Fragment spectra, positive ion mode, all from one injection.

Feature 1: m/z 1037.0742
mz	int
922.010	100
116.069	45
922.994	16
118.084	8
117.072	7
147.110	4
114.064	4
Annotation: By mass alone: 118.084 C5H12NO2+, 116.069 C5H10NO2+. Observed at 0.4 min.

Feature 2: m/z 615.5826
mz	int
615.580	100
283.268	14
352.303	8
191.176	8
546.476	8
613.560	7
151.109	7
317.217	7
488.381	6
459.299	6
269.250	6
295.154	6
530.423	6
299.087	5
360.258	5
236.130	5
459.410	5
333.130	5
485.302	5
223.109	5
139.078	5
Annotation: Ion formula probably C38H76N2NaO2+. Another ion of the same compound would help confirm this. Observed at 11.9 min.

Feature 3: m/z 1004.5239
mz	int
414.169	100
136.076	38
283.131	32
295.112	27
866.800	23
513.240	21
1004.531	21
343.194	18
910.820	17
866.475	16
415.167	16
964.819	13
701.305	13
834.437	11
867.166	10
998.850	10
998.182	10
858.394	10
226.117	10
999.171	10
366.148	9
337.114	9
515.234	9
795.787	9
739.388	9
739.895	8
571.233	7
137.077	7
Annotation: By mass alone: 136.076 C8H10NO+. Often a marker: 136.076 (tyrosine immonium); isomers are possible. Observed at 6.3 min.

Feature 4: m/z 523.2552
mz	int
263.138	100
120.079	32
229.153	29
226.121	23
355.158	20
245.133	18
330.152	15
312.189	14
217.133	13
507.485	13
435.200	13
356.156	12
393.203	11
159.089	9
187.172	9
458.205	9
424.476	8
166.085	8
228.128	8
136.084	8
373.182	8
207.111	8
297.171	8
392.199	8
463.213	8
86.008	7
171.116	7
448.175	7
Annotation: By mass alone: 171.116 C13H15+, 120.079 C8H10N+. Often a marker: 120.079 (phenylalanine immonium); isomers are possible. Observed at 4.4 min.

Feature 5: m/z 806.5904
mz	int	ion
184.072	100
146.979	13	C3HNO6+•
625.516	12	C41H69O4+
749.526	11	C40H78O10P+
361.272	11	C23H37O3+
185.073	9
747.497	8
806.598	8
603.538	8
751.517	7
337.276	7
606.557	7
623.501	6
207.995	6
95.083	6
446.350	6
621.541	5	C39H73O5+
669.617	5
803.681	4
Annotation: Tentatively the lipid PC 35:1;O2 (C43H84NO10P, [M+H]+). Confidence 0.58. Observed at 13.3 min.

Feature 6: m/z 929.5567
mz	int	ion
476.277	100
433.233	30
454.292	23
477.280	22
339.284	20	C19H40NaO3+
518.326	20
496.335	16
480.307	15
313.269	15
519.321	10
415.227	9
104.103	9
607.347	8
337.275	8
497.335	8
436.286	8
917.570	7
459.251	7
603.529	6
532.088	6
211.139	5	C9H20N2NaO2+
260.168	5
790.472	5	C40H74NO10P2+
387.183	5
204.084	5
438.221	5
476.225	5
496.411	5
Annotation: Tentatively the lipid LPE 16:0 (C21H44NO7P, [2M+Na]+). Another ion of the same compound would help confirm this. Confidence 0.66. Observed at 6.7 min.

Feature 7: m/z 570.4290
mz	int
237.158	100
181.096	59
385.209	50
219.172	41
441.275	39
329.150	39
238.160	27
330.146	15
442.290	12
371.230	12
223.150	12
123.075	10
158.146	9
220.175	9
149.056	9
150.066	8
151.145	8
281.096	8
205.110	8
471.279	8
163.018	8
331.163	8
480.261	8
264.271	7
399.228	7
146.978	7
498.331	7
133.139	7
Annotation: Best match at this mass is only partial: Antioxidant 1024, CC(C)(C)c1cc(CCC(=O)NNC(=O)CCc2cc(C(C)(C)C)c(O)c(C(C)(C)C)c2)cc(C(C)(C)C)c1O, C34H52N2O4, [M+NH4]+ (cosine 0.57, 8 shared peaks). Observed at 7.9 min.

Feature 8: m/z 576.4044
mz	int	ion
184.073	100
104.104	41
576.400	20	C30H59NO7P+ (precursor)
558.387	16	C30H57NO6P+
185.081	15
124.997	7
135.084	7
549.276	7
361.265	6
531.296	6
95.049	6	C6H7O+
487.240	6
321.195	6
263.107	5
490.362	5	C26H53NO5P+
121.100	5	C9H13+
267.126	5
289.176	5	C18H25O3+
249.110	5	C14H17O4+
519.313	5
149.128	5
358.244	5
254.138	5	C13H20NO4+
351.300	5	C19H44O3P+
133.083	5
195.100	5	C11H15O3+
264.273	5
270.037	5
Annotation: Tentatively the lipid LPC 22:2 (C30H58NO7P, [M+H]+). Confidence 0.58. Observed at 7.7 min.

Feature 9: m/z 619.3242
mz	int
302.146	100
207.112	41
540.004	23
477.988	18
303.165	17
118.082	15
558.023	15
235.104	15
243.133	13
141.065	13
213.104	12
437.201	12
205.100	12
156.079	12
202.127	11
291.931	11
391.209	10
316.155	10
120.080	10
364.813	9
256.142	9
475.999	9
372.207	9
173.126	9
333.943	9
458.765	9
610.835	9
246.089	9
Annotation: By mass alone: 156.079 C11H10N+, 120.080 C8H10N+. Observed at 4.5 min.

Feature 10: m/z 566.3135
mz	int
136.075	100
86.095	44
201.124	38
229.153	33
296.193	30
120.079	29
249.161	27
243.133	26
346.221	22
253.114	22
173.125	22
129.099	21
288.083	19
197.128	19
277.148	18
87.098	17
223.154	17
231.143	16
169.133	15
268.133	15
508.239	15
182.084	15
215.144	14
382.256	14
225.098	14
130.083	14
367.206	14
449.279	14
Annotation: By mass alone: 169.133 C9H17N2O+, 120.079 C8H10N+. Often a marker: 120.079 (phenylalanine immonium); isomers are possible. Observed at 3.6 min.

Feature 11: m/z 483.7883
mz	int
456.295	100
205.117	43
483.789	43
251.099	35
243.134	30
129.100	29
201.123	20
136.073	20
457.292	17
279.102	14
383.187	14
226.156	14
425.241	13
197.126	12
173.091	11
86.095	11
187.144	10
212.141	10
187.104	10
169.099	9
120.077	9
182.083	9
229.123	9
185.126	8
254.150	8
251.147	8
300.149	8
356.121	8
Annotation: By mass alone: 169.099 C13H13+, 86.095 C5H12N+. Observed at 3.0 min.

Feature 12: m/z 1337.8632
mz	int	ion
366.139	100
367.138	12
528.194	11
690.250	7
168.064	7	C8H10NO3+
691.221	6
768.591	5
794.612	5
204.084	4	C8H14NO5+
648.627	4
630.625	4
Annotation: Ion C68H125N2O23+, likely [M+H]+ of C68H124N2O23; structure open. Confidence 0.75. Observed at 13.3 min.
Structure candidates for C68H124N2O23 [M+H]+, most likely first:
- Gb4Cer d18:1/24:1, CCCCCCCCC=CCCCCCCCCCCCCCC(=O)NC(COC1OC(CO)C(OC2OC(CO)C(OC3OC(CO)C(O)C(OC4OC(CO)C(O)C(O)C4NC(C)=O)C3O)C(O)C2O)C(O)C1O)C(O)C=CCCCCCCCCCCCCC, p=0.15
- GA1 d20:0/22:2, CCCCCC=CCC=CCCCCCCCCCCCC(=O)NC(COC1OC(CO)C(OC2OC(CO)C(OC3OC(CO)C(O)C(OC4OC(CO)C(O)C(O)C4O)C3NC(C)=O)C(O)C2O)C(O)C1O)C(O)CCCCCCCCCCCCCCCCC, p=0.10
- GA1 d18:1/24:1, CCCCCCCCC=CCCCCCCCCCCCCCC(=O)NC(COC1OC(CO)C(OC2OC(CO)C(OC3OC(CO)C(O)C(OC4OC(CO)C(O)C(O)C4O)C3NC(C)=O)C(O)C2O)C(O)C1O)C(O)C=CCCCCCCCCCCCCC, p=0.09
- iGb4Cer d18:1/24:1, CCCCCCCCC=CCCCCCCCCCCCCCC(=O)NC(COC1OC(CO)C(OC2OC(CO)C(O)C(OC3OC(CO)C(O)C(OC4OC(CO)C(O)C(O)C4NC(C)=O)C3O)C2O)C(O)C1O)C(O)C=CCCCCCCCCCCCCC, p=0.06
- CCCCCCCCC=CCCCCCCCCCCCCCC(=O)NC(COC1OC(CO)C(OC2OC(CO)C(O)C(OC3OC(CO)C(OC4OC(CO)C(O)C(O)C4O)C(O)C3NC(C)=O)C2O)C(O)C1O)C(O)C=CCCCCCCCCCCCCC, p=0.05
- none of these, p=0.55

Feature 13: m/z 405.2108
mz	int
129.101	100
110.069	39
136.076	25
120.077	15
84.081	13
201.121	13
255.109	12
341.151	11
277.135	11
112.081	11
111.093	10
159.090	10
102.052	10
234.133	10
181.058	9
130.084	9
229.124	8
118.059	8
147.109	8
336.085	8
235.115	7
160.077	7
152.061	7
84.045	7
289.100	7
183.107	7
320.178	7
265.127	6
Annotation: By mass alone: 159.090 C10H11N2+, 136.076 C8H10NO+, 84.081 C5H10N+. Often a marker: 136.076 (tyrosine immonium); isomers are possible. Observed at 3.0 min.

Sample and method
Sample origin: Homo sapiens
Acquired on: maXis
Material: sputum
Method: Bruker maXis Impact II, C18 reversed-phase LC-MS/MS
Extract: ethyl acetate and methanol
Clinical group: cystic fibrosis
Dataset: Longitudinal CF Sputum Samples
